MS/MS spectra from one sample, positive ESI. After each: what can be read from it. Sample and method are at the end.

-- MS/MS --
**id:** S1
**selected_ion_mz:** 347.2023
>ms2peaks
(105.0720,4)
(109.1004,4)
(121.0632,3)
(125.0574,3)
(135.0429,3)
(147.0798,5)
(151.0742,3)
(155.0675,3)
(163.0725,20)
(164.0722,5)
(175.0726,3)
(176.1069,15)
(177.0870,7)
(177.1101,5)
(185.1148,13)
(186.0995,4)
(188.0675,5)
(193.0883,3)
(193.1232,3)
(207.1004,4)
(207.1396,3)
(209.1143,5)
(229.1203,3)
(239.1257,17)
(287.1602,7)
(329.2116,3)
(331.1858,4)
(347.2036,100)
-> No annotation. Eluted at 174 s.

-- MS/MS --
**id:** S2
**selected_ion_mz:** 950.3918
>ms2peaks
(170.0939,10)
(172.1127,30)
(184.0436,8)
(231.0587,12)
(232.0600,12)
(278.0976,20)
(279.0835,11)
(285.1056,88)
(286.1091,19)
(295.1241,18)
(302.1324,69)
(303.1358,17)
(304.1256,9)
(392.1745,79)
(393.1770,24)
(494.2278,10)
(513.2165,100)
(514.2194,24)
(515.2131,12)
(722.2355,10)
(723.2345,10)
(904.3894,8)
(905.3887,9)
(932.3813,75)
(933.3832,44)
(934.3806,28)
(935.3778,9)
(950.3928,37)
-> Losses from the precursor: H2O to 932.3813. Small ions: 172.1127 C12H14N+. Eluted at 206 s.

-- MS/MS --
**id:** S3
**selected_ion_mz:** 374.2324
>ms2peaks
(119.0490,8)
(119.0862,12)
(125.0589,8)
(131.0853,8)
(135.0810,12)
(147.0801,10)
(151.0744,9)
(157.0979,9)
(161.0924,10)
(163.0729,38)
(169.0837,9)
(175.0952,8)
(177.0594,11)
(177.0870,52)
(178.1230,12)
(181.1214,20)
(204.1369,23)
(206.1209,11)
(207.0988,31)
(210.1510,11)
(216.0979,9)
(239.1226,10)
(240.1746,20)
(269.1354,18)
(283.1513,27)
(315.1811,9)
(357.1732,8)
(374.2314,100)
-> Ion formula probably C22H32NO4+. Much of the strong signal is not assigned to this ion. Eluted at 171 s.

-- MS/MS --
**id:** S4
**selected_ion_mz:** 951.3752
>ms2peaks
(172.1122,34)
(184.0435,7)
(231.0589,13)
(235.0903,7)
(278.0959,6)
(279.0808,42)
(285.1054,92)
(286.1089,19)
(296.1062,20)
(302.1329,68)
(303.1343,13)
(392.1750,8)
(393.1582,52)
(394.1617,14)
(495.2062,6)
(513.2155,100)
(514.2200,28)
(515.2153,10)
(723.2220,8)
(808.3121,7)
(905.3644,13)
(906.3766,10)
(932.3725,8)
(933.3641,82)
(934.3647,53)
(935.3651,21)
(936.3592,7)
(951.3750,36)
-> Losses from the precursor: H2O to 933.3641, CH2O2 to 905.3644. Small ions: 172.1122 C12H14N+. Eluted at 214 s.

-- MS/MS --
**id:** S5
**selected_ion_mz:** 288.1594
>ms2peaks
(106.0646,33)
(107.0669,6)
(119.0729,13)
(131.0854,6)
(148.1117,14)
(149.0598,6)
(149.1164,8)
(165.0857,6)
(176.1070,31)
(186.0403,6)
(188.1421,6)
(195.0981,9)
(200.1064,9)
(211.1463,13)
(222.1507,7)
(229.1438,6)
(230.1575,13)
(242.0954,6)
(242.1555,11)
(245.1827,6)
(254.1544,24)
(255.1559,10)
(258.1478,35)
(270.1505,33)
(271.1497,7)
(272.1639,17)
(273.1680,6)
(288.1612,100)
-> C17H22NO3+; most likely C17H21NO3 as [M+H]+. No structure assigned. Eluted at 159 s.

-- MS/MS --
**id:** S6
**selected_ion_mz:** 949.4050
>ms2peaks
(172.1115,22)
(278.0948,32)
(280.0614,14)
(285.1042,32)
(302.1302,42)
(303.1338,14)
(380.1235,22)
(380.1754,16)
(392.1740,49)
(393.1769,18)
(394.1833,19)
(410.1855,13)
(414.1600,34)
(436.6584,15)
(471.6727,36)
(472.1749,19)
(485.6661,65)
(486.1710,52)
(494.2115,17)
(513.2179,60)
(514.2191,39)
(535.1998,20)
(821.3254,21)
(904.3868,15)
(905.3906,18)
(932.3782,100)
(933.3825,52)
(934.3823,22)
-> Losses from the precursor: NH3 to 932.3782, CH3NO to 904.3868. Small ions: 172.1115 C12H14N+. Eluted at 264 s.

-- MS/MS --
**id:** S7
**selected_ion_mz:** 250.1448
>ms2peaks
(95.0477,7)
(99.0442,4) C5H7O2+
(105.0697,18) C8H9+
(108.0413,4)
(109.0640,4) C7H9O+
(117.0675,6)
(121.0640,11) C8H9O+
(130.1582,9)
(131.0822,5)
(133.0648,4) C9H9O+
(133.1013,6) C10H13+
(149.0951,10) C10H13O+
(150.0923,11) C9H12NO+
(151.0757,8) C9H11O2+ (C5H9NO lost)
(157.1009,5) C12H13+ (C2H7NO3 lost)
(160.0789,4)
(161.0609,5)
(161.0964,6) C11H13O+ (C3H7NO2 lost)
(165.0883,5)
(177.0894,4)
(178.0858,14) C10H12NO2+ (C4H8O lost)
(196.0959,9) C10H14NO3+ (C4H6 lost)
(204.1406,5)
(222.1523,17)
(223.1685,4)
(232.1319,14) C14H18NO2+ (H2O lost)
(233.1543,5)
(250.1437,100) C14H20NO3+ precursor
-> Ion formula probably C14H20NO3+. Estimated probability 0.83. Eluted at 177 s.

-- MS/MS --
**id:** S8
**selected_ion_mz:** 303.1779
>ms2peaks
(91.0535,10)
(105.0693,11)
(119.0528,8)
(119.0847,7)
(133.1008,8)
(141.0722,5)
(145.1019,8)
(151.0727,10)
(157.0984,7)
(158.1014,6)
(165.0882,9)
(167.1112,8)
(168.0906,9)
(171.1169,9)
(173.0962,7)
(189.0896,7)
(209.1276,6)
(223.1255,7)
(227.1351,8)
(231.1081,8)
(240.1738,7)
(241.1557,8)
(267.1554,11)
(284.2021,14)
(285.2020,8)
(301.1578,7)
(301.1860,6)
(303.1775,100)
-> Ion formula probably C11H23N6O4+. A better scan would help confirm this. Eluted at 174 s.

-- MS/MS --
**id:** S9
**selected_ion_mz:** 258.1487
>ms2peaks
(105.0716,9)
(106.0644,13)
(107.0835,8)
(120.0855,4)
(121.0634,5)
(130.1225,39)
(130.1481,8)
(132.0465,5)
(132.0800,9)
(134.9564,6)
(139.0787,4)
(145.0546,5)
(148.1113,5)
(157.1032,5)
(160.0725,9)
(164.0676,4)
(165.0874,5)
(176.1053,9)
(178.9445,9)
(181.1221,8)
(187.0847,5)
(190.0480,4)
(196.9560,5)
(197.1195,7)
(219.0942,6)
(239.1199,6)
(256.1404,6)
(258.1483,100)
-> C16H20NO2+; most likely C16H19NO2 as [M+H]+. No structure assigned. Eluted at 164 s.

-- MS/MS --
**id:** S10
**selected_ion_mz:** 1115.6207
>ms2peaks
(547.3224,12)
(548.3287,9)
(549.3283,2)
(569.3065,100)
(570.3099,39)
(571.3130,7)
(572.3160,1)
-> Composition C54H84N12NaO12+; not identified further. Another ion of the same compound would help confirm this. Much of the strong signal is not assigned to this ion. Eluted at 276 s.

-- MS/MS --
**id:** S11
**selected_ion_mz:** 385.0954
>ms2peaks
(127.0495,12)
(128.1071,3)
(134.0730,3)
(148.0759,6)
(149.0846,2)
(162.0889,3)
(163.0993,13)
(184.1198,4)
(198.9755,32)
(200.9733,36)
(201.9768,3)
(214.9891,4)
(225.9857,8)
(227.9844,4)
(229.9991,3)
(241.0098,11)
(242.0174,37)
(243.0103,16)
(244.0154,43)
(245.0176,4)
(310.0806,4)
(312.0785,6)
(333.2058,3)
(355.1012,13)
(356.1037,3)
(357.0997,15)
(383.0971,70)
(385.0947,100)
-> Losses from the precursor: CO to 357.0997. Small ions: 127.0495 C5H7N2O2+. Eluted at 183 s.

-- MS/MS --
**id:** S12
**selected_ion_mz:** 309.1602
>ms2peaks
(99.0546,8) C4H7N2O+
(105.0695,16) C8H9+
(107.0843,5)
(109.0634,18)
(109.1012,52) C8H13+
(110.1035,10)
(120.0805,18) C8H10N+
(121.0847,5)
(127.0491,23) C5H7N2O2+
(127.1104,7)
(134.0967,39) C9H12N+
(137.0587,15) C8H9O2+
(138.0641,4)
(144.0794,5)
(148.0735,4)
(151.0741,11)
(158.0262,16)
(189.1246,6)
(218.1038,5)
(233.1191,4)
(236.1410,6)
(281.1635,25) C18H21N2O+ (CO lost)
(282.1669,5)
(289.1777,11)
(290.1846,7)
(307.1098,12)
(307.1907,20)
(309.1602,100) C19H21N2O2+ precursor
-> C19H21N2O2+; most likely C19H20N2O2 as [M+H]+. No structure assigned. Estimated probability 0.73. Eluted at 181 s.

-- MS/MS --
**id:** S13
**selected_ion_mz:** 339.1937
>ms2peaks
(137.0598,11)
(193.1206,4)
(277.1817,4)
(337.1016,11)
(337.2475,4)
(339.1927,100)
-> Ion formula probably C20H28NaO3+. A better scan would help confirm this. Eluted at 307 s.

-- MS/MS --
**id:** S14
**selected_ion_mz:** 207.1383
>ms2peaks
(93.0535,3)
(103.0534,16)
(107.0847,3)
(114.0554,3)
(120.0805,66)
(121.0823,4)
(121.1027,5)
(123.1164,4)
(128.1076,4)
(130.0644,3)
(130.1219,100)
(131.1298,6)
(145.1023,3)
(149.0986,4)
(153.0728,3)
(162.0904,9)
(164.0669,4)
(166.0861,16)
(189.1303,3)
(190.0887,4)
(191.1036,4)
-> Small ions: 131.1298 C5H15N4+. Eluted at 162 s.

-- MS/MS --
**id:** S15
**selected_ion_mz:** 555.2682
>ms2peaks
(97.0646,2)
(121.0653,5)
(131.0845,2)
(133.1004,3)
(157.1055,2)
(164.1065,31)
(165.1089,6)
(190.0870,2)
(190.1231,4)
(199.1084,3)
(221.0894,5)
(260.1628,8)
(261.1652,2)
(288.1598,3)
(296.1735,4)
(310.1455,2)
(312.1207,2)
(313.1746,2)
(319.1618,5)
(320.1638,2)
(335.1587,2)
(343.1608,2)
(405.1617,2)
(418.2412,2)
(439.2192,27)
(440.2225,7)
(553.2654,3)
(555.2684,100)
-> Small ions: 133.1004 C10H13+, 121.0653 C8H9O+. Eluted at 216 s.

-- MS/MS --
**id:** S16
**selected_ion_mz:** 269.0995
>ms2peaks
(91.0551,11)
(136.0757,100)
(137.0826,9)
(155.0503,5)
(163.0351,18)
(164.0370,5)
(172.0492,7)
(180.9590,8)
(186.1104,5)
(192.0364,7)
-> Small ions: 91.0551 C7H7+. Eluted at 92 s.

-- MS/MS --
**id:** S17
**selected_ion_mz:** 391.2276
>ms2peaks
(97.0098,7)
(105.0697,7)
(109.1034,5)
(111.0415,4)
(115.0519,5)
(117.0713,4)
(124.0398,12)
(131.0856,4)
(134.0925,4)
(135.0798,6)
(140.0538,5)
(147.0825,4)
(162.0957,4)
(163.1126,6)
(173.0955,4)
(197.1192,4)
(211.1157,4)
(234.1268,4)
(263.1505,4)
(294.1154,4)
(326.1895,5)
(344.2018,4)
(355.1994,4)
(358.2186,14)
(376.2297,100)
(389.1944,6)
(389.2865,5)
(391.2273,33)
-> Small ions: 163.1126 C11H15O+, 124.0398 C6H6NO2+, 105.0697 C8H9+. Eluted at 177 s.

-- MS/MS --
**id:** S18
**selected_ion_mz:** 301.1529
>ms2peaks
(105.0685,4)
(107.0837,2)
(117.0664,2)
(130.0744,2)
(131.0866,2)
(133.0989,2)
(135.0816,2)
(145.1018,4) C11H13+
(149.0561,2) C7H10NaO2+
(149.0974,3)
(159.1165,3) C12H15+
(161.0958,4) C11H13O+
(161.1331,3) C12H17+
(169.0987,2)
(170.1107,2)
(173.0969,2) C12H13O+
(175.1094,4) C10H16NaO+
(176.1059,3) C11H14NO+
(187.1127,2) C13H15O+
(187.1461,2)
(198.0914,2) C13H12NO+
(223.0938,2)
(223.1531,2)
(225.1261,2) C14H18NaO+ (CH4N2O2 lost)
(227.1866,2)
(243.1448,2)
(283.1352,2)
(301.1527,100) C15H22N2NaO3+ precursor
-> [M+Na]+ of C15H22N2O3; best candidate, uncertain: santacruzamate A, CCOC(=O)NCCCC(=O)NCCc1ccccc1. Another ion of the same compound would help confirm this. Estimated probability 0.64. Eluted at 178 s.

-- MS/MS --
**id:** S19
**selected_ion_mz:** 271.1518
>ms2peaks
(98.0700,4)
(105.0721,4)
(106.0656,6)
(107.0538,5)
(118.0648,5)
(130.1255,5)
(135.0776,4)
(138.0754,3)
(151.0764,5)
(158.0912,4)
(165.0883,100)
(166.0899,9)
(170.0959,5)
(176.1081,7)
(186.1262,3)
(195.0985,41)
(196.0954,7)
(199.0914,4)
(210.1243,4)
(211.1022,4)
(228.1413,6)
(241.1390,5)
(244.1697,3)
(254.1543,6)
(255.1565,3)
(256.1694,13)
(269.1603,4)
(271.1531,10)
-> Small ions: 106.0656 C7H8N+. Eluted at 164 s.

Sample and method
Organism or sample type: Cyanobacteria
Instrument: maXis
Data set: Cyanobacteria Plate 32 33 34
